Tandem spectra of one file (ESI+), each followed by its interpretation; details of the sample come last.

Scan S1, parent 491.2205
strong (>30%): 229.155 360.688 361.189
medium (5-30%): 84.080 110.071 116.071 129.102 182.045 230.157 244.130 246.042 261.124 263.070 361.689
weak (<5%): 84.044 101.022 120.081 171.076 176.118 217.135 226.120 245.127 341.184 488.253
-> Likely formula C20H34N4O8S ([M+H]+, ion C20H35N4O8S+). tR 1.5 min.
Fragment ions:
m/z 84.080 C5H10N+
m/z 110.071 C5H8N3+
m/z 116.071 C5H10NO2+
m/z 129.102 C6H13N2O+
m/z 171.076 C7H11N2O3+
m/z 182.045 C8H8NO4+
m/z 229.155 C11H21N2O3+
m/z 244.130 C10H18N3O4+
m/z 246.042 C9H12NO5S+
m/z 261.124 C14H17N2O3+

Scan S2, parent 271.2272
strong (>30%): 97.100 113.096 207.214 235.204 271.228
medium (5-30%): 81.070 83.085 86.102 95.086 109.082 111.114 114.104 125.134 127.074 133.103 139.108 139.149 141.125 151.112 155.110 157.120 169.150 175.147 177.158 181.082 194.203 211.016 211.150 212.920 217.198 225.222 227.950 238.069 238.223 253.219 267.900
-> The ion is C16H31O3+. tR 4.9 min.

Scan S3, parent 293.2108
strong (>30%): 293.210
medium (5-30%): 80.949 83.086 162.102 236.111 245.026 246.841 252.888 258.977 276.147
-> The ion is C16H30NaO3+. Another ion of the same compound would help confirm this. tR 4.9 min.

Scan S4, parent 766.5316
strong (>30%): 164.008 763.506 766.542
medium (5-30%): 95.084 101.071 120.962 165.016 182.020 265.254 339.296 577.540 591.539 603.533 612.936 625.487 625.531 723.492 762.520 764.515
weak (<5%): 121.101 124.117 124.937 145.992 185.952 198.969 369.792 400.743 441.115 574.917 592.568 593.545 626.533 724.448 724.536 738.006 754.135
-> Fragments with one fitting formula: 121.101 C9H13+, 101.071 C4H9N2O+. tR 8.9 min.

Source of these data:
Instrument: maXis 4G
Method: direct injection, maXis 4G
Run type: blank
Title: AMG Bloom Attack untreated supernatant
